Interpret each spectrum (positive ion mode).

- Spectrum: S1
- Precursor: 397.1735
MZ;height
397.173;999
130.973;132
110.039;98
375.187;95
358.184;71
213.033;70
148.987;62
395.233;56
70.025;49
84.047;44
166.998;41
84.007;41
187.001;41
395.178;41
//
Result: Best ion formula, uncertain: C20H26N2NaO5+. A better scan would help confirm this. Eluted at 4.6 min.

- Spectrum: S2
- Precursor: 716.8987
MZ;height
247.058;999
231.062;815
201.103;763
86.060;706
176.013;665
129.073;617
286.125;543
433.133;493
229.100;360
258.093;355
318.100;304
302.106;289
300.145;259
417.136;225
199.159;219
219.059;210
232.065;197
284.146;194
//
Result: Fragments with one fitting formula: 86.060 C4H8NO+. Eluted at 4.7 min.

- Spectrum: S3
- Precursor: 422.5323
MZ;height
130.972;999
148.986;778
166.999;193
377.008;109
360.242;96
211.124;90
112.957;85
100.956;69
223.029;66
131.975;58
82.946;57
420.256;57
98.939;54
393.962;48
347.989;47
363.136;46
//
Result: Reads as inorganic or metal-containing ion. Eluted at 5.0 min.

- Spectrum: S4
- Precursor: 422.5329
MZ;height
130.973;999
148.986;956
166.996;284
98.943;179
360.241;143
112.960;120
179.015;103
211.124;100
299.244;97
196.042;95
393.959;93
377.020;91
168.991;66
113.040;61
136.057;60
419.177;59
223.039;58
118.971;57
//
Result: Reads as inorganic or metal-containing ion. Eluted at 5.0 min.

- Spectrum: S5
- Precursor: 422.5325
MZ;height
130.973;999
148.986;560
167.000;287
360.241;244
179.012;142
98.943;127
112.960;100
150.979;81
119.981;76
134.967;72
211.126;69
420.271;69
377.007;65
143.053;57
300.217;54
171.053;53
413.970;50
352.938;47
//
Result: Reads as inorganic or metal-containing ion. Eluted at 5.0 min.

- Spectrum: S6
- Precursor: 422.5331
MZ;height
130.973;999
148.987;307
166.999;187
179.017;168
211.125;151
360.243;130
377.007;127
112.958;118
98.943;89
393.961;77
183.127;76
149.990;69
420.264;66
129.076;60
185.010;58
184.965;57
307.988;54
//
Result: Reads as inorganic or metal-containing ion. Eluted at 5.1 min.

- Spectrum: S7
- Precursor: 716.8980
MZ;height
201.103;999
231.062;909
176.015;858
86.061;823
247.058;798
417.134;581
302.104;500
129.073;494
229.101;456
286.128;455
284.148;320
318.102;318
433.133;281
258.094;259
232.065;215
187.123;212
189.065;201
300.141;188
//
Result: Fragments with one fitting formula: 86.061 C4H8NO+. Eluted at 5.4 min.

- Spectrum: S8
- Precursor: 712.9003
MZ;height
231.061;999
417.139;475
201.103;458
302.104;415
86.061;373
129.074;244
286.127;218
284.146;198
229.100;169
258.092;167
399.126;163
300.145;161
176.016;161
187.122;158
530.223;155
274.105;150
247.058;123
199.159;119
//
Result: Unknown. Eluted at 5.4 min.

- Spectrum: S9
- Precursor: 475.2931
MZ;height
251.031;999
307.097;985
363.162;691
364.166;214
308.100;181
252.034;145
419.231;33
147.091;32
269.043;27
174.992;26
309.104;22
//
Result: Best ion formula, uncertain: C26H35N8O+. Another ion of the same compound would help confirm this. Much of the strong signal is not assigned to this ion. Eluted at 5.6 min.

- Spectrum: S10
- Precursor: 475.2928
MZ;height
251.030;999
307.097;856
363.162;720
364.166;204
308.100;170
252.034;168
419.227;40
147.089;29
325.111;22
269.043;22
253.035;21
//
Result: Best ion formula, uncertain: C26H35N8O+. Another ion of the same compound would help confirm this. Much of the strong signal is not assigned to this ion. Eluted at 5.7 min.

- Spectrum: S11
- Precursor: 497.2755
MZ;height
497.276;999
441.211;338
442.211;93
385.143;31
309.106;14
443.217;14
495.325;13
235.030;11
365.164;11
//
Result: Best ion formula, uncertain: C26H34N8NaO+. A better scan would help confirm this. Eluted at 5.7 min.
Fragment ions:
- 441.211 C22H26N8NaO+ loss of C4H8
- 497.276 C26H34N8NaO+ precursor

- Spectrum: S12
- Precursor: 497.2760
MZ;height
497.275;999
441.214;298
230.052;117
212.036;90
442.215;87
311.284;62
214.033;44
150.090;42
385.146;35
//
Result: Best ion formula, uncertain: C26H34N8NaO+. A better scan would help confirm this. Eluted at 5.7 min.
Fragment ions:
- 441.214 C22H26N8NaO+ loss of C4H8
- 497.275 C26H34N8NaO+ precursor

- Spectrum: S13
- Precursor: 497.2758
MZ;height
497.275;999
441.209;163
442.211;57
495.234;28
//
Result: Best ion formula, uncertain: C27H37N4O5+. A better scan would help confirm this. Eluted at 5.8 min.

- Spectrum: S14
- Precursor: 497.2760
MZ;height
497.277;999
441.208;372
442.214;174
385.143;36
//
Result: Best ion formula, uncertain: C27H37N4O5+. A better scan would help confirm this. Eluted at 5.8 min.

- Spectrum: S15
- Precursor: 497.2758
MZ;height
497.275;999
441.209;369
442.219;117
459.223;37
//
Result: Best ion formula, uncertain: C27H37N4O5+. A better scan would help confirm this. Eluted at 5.9 min.

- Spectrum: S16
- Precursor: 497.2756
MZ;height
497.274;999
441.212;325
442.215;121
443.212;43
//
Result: Best ion formula, uncertain: C27H37N4O5+. A better scan would help confirm this. Eluted at 5.9 min.
Fragment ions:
- 441.212 C23H29N4O5+ loss of C4H8
- 497.274 C27H37N4O5+ precursor

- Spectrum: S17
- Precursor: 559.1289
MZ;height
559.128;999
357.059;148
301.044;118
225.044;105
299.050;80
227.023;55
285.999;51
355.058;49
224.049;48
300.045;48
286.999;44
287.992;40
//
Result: Best ion formula, uncertain: C26H25ClN6NaO3S+. A better scan would help confirm this. Eluted at 6.2 min.
Fragment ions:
- 285.999 C11H6ClN3NaO3+
- 357.059 C22H13O3S+
- 559.128 C26H25ClN6NaO3S+ precursor
Candidates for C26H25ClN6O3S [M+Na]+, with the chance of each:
- 8% N#CCCN(C1CCCC1)S(=O)(=O)c1ccc(Nc2ncc3c(n2)-c2ccc(Cl)cc2NC(=O)C3)cc1
- 3% [C-]#[N+]CCN(C1CCCC1)S(=O)(=O)c1ccc(Nc2ncc3c(n2)-c2ccc(Cl)cc2NC(=O)C3)cc1
- 89% none of these

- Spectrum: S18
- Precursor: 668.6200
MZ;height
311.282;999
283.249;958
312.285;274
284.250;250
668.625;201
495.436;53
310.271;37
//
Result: Best ion formula, uncertain: C41H82NO5+. A better scan would help confirm this. Eluted at 6.5 min.

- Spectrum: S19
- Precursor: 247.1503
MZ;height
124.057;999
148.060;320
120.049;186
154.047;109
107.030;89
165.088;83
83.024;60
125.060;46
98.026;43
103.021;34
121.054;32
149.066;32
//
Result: No confident match or formula. Eluted at 6.8 min.

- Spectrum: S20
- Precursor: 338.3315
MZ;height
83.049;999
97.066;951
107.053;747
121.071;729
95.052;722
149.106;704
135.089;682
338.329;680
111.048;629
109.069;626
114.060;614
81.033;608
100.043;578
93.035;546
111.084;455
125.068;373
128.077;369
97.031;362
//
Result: Fragments with one fitting formula: 83.049 C5H7O+, 81.033 C5H5O+. Eluted at 6.8 min.

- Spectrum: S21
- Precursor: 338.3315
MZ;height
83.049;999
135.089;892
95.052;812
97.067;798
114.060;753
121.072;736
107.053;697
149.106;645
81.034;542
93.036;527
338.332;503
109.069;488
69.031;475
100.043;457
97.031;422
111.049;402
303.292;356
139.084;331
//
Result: Fragments with one fitting formula: 83.049 C5H7O+, 81.034 C5H5O+. Eluted at 6.9 min.

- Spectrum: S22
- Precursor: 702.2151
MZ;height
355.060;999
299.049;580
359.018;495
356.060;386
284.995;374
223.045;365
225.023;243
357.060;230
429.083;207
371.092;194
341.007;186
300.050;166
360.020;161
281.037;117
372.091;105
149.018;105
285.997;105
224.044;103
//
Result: Tentative formulas, best first: C32H36N3O15+ (score 0.16, explains 93%). Eluted at 6.9 min.

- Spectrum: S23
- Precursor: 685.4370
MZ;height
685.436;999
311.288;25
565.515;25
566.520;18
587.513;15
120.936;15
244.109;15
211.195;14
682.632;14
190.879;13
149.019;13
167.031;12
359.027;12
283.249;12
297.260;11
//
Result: Ion formula C42H63NaO4P+; adduct and structure open. Another ion of the same compound would help confirm this. Eluted at 7.0 min.

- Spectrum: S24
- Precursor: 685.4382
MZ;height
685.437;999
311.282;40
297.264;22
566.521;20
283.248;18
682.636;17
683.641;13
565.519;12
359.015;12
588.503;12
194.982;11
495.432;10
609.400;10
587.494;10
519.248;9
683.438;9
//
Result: Best ion formula, uncertain: C37H67O7P2+. A better scan would help confirm this. Eluted at 7.0 min.

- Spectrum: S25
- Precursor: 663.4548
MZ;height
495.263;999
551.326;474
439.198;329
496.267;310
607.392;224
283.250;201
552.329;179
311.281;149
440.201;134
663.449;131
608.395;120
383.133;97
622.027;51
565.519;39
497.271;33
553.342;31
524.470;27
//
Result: Ion formula C42H64O4P+; adduct and structure open. A better scan would help confirm this. Eluted at 7.0 min.

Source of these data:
Sample origin: Staphylococcus sp.
Mass spectrometer: impact HD
This injection: extract: SPE HLB, 100% MeOH elution; setting: human skin isolate; material: culture extract of skin isolate; medium: TSB
Study: Human Skin Microbiome Isolates
Tags: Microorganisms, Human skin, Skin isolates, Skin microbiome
